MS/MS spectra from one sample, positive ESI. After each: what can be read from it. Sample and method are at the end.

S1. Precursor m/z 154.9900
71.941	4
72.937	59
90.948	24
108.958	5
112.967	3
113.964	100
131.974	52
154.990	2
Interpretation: Likely inorganic or metal-containing ion. Eluted at 8.4 min.

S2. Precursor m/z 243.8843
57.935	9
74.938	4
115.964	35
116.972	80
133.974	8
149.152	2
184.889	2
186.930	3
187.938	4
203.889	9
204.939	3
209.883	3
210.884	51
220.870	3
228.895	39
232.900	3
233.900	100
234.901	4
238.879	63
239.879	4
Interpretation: Likely inorganic or metal-containing ion. Eluted at 8.5 min.

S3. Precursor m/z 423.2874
57.070	7	C4H9+
69.070	8	C5H9+
71.086	7	C5H11+
92.966	6
97.101	9	C7H13+
113.000	85	CH6O4P+
151.125	6
156.928	6
169.026	100	C4H10O5P+
340.069	8
Interpretation: Ion C21H44O6P+, likely [M+H]+ of C21H43O6P; structure open. This scan alone may not settle the call. Eluted at 8.3 min.

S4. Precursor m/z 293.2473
55.055	2
57.070	4
67.055	59	C5H7+
69.070	13	C5H9+
79.054	7	C6H7+
81.070	100	C6H9+
83.086	4	C6H11+
91.054	3
93.070	6	C7H9+
95.086	87	C7H11+ (loss of C12H22O2)
97.065	3
97.101	8	C7H13+ (loss of C12H20O2)
105.070	4
107.085	12	C8H11+ (loss of C11H22O2)
109.101	58	C8H13+ (loss of C11H20O2)
119.085	3
121.101	15	C9H13+ (loss of C10H20O2)
123.117	49	C9H15+ (loss of C10H18O2)
131.086	7	C10H11+ (loss of C9H22O2)
133.101	7	C10H13+ (loss of C9H20O2)
135.117	9	C10H15+ (loss of C9H18O2)
137.133	19	C10H17+ (loss of C9H16O2)
145.102	3
147.117	3
149.132	4	C11H17+ (loss of C8H16O2)
151.148	3
159.117	4
161.132	2
163.148	4	C12H19+ (loss of C7H14O2)
173.133	9
178.155	2
243.211	3
261.222	9	C18H29O+ (loss of CH4O)
288.860	3
293.248	27	C19H33O2+ (precursor)
Interpretation: Tentatively the lipid FA 18:3 methyl ester (C19H32O2, [M+H]+). Eluted at 8.5 min.

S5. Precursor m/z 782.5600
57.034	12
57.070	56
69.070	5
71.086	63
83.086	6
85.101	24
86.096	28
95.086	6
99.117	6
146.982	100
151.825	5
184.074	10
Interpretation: Small ions: 99.117 C7H15+, 95.086 C7H11+, 86.096 C5H12N+, 85.101 C6H13+, 83.086 C6H11+, 71.086 C5H11+, 69.070 C5H9+, 57.070 C4H9+, 57.034 C3H5O+. Formula: undetermined. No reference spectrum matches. Eluted at 8.3 min.

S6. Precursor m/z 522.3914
69.070	2
84.081	9	C5H10N+
86.097	2
104.107	17	C5H14NO+
155.011	10	C3H8O5P+
184.073	18	C5H15NO4P+
350.379	100	C24H48N+ (loss of C3H9O6P)
351.381	13
368.389	43	C24H50NO+ (loss of C3H7O5P)
369.394	3
448.356	3
504.385	16
522.392	17	C27H57NO6P+ (precursor)
Interpretation: Tentatively the lipid LPE O-22:1 (C27H56NO6P, [M+H]+). Eluted at 8.4 min.

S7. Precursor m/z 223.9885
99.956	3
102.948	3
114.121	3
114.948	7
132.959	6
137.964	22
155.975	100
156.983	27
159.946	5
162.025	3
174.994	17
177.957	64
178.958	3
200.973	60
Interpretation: Likely inorganic or metal-containing ion. Eluted at 8.5 min.

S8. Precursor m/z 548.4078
55.055	5	C4H7+
67.054	6	C5H7+
68.067	6
69.070	6	C5H9+
70.066	6	C4H8N+
81.070	20	C6H9+
84.081	8	C5H10N+
95.086	11	C7H11+
155.011	8	C3H8O5P+
198.946	7
199.031	6
202.940	21
240.957	47
241.964	11
253.964	7
299.967	8
376.394	100	C26H50N+ (loss of C3H9O6P)
377.400	10
392.773	5
394.406	65	C26H52NO+ (loss of C3H7O5P)
521.476	6
524.339	6
530.397	22	C29H57NO5P+ (loss of H2O)
548.407	30	C29H59NO6P+ (precursor)
Interpretation: Likely the lipid LPE O-24:2 (C29H58NO6P, [M+H]+). This scan alone may not settle the call. Eluted at 8.4 min.

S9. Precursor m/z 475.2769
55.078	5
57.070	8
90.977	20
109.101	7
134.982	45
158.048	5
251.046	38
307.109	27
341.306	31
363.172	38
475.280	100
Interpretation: Tentatively CCCCCCCCCCCCCCCCCC(=O)OCC(O)COP(=O)(O)OC or a related isomer (C22H45O7P, [M+Na]+). Eluted at 8.4 min.

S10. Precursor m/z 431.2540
51.902	5
60.002	6
113.000	8
120.081	100	C8H10N+
134.096	7	C9H12N+
140.956	7
166.087	64	C9H12NO2+
167.090	9
169.026	44
191.007	7
250.987	6
277.886	7
293.270	7
387.722	9
405.911	7
426.825	7
431.255	41	C24H35N2O5+ (precursor)
Interpretation: Best ion formula, uncertain: C24H35N2O5+. This scan alone may not settle the call. Eluted at 8.3 min.

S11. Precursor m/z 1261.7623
60.045	19	C2H6NO+
61.029	3
84.044	6	C4H6NO+
85.028	3
91.039	3
96.045	4	C5H6NO+
97.028	3
98.060	6	C5H8NO+
126.055	48	C6H8NO2+
127.039	6	C6H7O3+
138.055	47	C7H8NO2+
144.066	52	C6H10NO3+
168.066	21	C8H10NO3+
186.076	100	C8H12NO4+
187.080	4
204.087	91	C8H14NO5+
282.279	4	C18H36NO+
366.140	55	C14H24NO10+
367.145	3
Interpretation: Best ion formula, uncertain: C60H113N2O25+. Another ion of the same compound would help confirm this. Eluted at 8.4 min.

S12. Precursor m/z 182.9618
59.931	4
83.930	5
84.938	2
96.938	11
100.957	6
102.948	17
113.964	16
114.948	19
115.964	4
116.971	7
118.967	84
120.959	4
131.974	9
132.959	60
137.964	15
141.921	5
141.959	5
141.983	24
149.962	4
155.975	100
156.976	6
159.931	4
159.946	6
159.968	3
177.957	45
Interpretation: Likely inorganic or metal-containing ion. Eluted at 8.4 min.

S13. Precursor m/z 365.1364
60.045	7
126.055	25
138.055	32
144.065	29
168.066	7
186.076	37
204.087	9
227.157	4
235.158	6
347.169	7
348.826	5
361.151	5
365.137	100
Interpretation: Small ions: 168.066 C8H10NO3+, 144.065 C6H10NO3+, 138.055 C7H8NO2+, 126.055 C6H8NO2+, 60.045 C2H6NO+. Tentative formulas, best first: C14H25N2O7S+ (77% of fragment height). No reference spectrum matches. Eluted at 8.4 min.

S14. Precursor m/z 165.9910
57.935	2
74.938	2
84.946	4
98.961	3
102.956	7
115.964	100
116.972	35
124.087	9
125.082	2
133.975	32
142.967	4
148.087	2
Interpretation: Likely inorganic or metal-containing ion. Eluted at 8.5 min.

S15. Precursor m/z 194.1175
58.066	21	C3H8N+ (loss of C8H8O2)
107.049	4	C7H7O+ (loss of C4H9NO)
109.959	1
135.044	62	C8H7O2+ (loss of C3H9N)
194.117	100	C11H16NO2+ (precursor)
Interpretation: Tentatively (4-carboxyphenyl)methyl-trimethylazanium, C[N+](C)(C)Cc1ccc(C(=O)O)cc1 (C11H16NO2, [M]+). Eluted at 8.4 min.
Chance of each structure for C11H16NO2 [M]+: (4-carboxyphenyl)methyl-trimethylazanium, C[N+](C)(C)Cc1ccc(C(=O)O)cc1 58%; (3-carboxyphenyl)methyl-trimethylazanium, C[N+](C)(C)Cc1cccc(C(=O)O)c1 6%; not listed 36%

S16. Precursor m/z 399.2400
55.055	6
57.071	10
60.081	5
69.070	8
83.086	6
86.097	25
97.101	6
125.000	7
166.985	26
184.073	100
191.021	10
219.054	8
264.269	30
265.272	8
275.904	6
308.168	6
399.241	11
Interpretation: Small ions: 97.101 C7H13+, 86.097 C5H12N+, 83.086 C6H11+, 69.070 C5H9+, 60.081 C3H10N+, 57.071 C4H9+, 55.055 C4H7+. Formula: undetermined. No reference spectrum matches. Eluted at 8.3 min.

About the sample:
Source: Mus musculus
MS platform: Q Exactive
Preparation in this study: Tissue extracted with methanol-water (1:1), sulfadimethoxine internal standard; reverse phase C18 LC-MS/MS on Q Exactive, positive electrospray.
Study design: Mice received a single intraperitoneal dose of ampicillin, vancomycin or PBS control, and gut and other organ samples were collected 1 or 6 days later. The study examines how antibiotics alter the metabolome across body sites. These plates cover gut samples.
Extract: methanol-water (1:1)
Method: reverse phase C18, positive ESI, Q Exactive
Study: ABX 3D Mouse Plates 1-16
Tags: 3DMouse
Repository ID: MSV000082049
